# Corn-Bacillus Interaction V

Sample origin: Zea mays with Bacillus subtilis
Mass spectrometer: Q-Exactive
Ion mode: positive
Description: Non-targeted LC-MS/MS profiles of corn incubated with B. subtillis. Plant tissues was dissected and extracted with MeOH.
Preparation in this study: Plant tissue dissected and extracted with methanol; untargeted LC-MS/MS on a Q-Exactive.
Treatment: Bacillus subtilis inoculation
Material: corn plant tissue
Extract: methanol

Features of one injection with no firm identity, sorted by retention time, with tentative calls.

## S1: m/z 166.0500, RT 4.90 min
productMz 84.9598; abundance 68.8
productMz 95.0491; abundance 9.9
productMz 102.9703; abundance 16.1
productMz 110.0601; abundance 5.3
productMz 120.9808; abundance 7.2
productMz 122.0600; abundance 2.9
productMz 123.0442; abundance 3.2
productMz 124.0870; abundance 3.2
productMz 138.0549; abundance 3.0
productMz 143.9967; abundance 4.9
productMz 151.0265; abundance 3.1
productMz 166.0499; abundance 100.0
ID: Likely calcium adduct ion: CaC2H12N3O3+. Estimated probability 0.59.

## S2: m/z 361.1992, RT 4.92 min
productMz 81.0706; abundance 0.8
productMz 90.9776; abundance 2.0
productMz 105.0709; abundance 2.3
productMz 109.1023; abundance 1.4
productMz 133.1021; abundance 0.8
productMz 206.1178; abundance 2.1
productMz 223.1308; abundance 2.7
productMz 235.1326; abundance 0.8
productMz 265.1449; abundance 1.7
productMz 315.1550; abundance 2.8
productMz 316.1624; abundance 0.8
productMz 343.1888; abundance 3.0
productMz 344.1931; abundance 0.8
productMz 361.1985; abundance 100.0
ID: Precursor loses H2O to 343.1888. Ion C19H30NaO5+, likely [M+Na]+ of C19H30O5; structure open. Estimated probability 0.83.

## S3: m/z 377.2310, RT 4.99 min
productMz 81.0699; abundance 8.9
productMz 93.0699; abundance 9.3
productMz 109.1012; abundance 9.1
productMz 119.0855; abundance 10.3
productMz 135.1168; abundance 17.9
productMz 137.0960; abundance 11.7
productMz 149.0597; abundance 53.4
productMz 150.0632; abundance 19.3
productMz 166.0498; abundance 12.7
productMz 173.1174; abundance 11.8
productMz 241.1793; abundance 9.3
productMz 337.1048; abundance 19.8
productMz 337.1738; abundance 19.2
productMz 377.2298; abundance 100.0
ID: Ion formula probably C20H34NaO5+. A better scan would help confirm this. Estimated probability 0.73.

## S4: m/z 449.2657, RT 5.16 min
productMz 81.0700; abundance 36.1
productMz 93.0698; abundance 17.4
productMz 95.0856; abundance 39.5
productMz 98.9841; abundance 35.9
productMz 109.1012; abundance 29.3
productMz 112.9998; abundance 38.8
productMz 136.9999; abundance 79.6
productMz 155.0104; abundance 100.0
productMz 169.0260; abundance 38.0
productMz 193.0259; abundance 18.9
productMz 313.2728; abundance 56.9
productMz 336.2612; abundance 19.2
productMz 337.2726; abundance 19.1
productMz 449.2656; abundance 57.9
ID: [M+H]+ of C22H41O7P; a weak lead is CCCCCC=CCC=CCCCCCCCC(=O)OCC(O)COP(=O)(O)OC or something close to it. Likely class: Glycerophospholipids. A better scan would help confirm this. Estimated probability 0.52.
Chance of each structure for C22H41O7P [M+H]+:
- CCCCCC=CCC=CCCCCCCCC(=O)OCC(O)COP(=O)(O)OC (0.36)
- CCCCCC=CCC=CCCCCCCCC(=O)OC(CO)COP(=O)(O)OC (in silico) (0.04)
- none of these (0.60)

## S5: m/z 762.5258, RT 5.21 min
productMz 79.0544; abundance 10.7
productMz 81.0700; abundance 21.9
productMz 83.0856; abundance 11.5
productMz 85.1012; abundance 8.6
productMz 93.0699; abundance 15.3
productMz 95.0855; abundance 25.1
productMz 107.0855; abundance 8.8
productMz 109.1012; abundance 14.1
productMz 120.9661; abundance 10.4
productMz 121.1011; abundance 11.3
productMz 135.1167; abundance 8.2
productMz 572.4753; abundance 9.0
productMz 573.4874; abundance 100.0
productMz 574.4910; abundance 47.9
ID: Ion formula probably C38H78NNaO10P+. This ion alone may not settle the call. Estimated probability 0.71.

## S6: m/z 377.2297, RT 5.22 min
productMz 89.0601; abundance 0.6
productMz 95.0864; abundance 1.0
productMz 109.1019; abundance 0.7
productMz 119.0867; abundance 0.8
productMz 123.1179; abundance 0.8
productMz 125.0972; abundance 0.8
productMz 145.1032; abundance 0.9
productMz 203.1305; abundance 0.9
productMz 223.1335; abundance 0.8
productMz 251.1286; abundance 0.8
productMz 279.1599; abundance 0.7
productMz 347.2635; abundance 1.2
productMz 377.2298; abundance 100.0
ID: Ion formula probably C20H34NaO5+.

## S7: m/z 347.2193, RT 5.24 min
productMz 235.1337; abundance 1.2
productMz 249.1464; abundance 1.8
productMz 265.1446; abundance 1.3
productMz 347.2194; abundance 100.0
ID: Ion formula probably C19H32NaO4+. A better scan would help confirm this. Estimated probability 0.79.

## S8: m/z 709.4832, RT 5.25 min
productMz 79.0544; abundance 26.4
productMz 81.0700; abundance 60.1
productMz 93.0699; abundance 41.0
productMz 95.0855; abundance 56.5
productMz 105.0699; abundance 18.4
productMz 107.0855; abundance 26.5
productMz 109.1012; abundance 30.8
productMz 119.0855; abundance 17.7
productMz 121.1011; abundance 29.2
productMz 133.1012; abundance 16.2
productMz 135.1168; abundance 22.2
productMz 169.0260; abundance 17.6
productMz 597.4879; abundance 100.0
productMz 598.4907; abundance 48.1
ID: [M+H]+ of C40H69O8P; a weak lead is CCC=CCC=CCC=CCCCCCCCC(=O)OC(COC(=O)CCCCCCCC=CCC=CCCCCC)COP(=O)(O)OC or something close to it. Likely class: Glycerophospholipids. Estimated probability 0.56.
Chance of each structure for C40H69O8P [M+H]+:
- CCC=CCC=CCC=CCCCCCCCC(=O)OC(COC(=O)CCCCCCCC=CCC=CCCCCC)COP(=O)(O)OC (0.56)
- none of these (0.44)

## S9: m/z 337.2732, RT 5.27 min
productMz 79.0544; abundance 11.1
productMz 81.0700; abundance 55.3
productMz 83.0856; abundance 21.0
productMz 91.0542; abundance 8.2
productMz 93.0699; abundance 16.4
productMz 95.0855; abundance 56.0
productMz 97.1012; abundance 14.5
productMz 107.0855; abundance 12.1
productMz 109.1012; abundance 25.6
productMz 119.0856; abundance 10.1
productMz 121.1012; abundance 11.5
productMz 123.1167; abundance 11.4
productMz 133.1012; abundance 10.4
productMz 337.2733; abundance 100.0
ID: A weak lead: MG 18:2, C21H38O4, [M+H-H2O]+. Estimated probability 0.58.

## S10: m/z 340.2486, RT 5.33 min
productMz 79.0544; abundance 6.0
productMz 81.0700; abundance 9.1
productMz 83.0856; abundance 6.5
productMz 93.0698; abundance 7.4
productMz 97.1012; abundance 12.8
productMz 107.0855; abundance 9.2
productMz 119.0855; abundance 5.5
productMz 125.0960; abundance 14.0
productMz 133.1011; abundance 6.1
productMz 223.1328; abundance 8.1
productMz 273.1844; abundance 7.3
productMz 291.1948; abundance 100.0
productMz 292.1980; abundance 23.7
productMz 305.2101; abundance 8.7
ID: A weak lead: FA 18:4;O2 methyl ester, C19H30O4, [M+NH4]+. Estimated probability 0.56.

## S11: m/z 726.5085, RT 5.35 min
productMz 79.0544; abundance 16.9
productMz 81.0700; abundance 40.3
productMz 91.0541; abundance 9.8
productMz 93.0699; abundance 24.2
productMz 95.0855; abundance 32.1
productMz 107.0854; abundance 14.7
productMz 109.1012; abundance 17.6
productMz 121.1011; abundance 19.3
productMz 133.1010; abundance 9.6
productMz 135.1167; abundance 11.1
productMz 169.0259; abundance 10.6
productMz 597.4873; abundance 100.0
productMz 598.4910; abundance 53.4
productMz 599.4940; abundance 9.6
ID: [M+NH4]+ of C40H69O8P; a weak lead is CCC=CCC=CCC=CCCCCCCCC(=O)OC(COC(=O)CCCCCCCC=CCC=CCCCCC)COP(=O)(O)OC or something close to it. Likely class: Glycerophospholipids. Estimated probability 0.65.
Chance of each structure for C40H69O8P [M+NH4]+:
- CCC=CCC=CCC=CCCCCCCCC(=O)OC(COC(=O)CCCCCCCC=CCC=CCCCCC)COP(=O)(O)OC (0.65)
- CCC=CCC=CCC=CCCCCCCCCCC(=O)OC(COC(=O)CCCCCCCC=CCC=CCCC)COP(=O)(O)OC (0.04)
- none of these (0.31)

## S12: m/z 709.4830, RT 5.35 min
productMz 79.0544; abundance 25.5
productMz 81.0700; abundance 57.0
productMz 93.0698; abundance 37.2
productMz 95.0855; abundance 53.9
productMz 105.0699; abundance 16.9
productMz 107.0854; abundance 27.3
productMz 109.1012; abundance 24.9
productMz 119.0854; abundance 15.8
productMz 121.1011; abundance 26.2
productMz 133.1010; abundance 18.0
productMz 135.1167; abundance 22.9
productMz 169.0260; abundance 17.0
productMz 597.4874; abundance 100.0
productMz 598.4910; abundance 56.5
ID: [M+H]+ of C40H69O8P; a weak lead is CCC=CCC=CCC=CCCCCCCCC(=O)OC(COC(=O)CCCCCCCC=CCC=CCCCCC)COP(=O)(O)OC or something close to it. Likely class: Glycerophospholipids. Estimated probability 0.55.
Chance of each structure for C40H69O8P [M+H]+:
- CCC=CCC=CCC=CCCCCCCCC(=O)OC(COC(=O)CCCCCCCC=CCC=CCCCCC)COP(=O)(O)OC (0.55)
- none of these (0.45)

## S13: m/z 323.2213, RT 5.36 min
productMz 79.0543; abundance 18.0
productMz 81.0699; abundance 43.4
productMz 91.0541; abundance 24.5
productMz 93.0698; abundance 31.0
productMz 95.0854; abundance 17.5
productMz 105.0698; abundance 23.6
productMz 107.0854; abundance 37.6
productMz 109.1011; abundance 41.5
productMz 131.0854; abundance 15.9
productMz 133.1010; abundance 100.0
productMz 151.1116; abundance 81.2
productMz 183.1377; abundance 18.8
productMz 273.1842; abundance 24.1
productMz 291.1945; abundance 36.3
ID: Precursor loses CH4O to 291.1945. A weak lead: FA 18:4;O2 methyl ester, C19H30O4, [M+H]+. Estimated probability 0.51.

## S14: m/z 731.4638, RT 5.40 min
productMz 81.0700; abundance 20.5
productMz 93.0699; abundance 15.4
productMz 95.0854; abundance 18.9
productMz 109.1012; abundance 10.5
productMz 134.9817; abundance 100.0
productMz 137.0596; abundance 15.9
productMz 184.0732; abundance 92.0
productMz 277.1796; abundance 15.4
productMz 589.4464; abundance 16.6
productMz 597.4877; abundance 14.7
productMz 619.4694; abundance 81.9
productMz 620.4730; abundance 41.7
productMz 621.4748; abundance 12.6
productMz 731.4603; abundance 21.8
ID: Fragments with one fitting formula: 109.1012 C8H13+, 95.0854 C7H11+, 93.0699 C7H9+, 81.0700 C6H9+.

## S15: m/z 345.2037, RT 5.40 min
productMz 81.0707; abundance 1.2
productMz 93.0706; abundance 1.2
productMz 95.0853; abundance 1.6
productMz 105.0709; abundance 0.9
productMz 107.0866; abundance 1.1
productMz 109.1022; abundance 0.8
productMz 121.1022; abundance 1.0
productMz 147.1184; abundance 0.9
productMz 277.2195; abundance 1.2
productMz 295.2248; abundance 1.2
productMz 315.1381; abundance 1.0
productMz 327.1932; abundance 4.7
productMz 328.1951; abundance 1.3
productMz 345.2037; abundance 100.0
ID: Precursor loses H2O to 327.1932. Ion C19H30NaO4+, likely [M+Na]+ of C19H30O4; structure open. A better scan would help confirm this. Estimated probability 0.91.
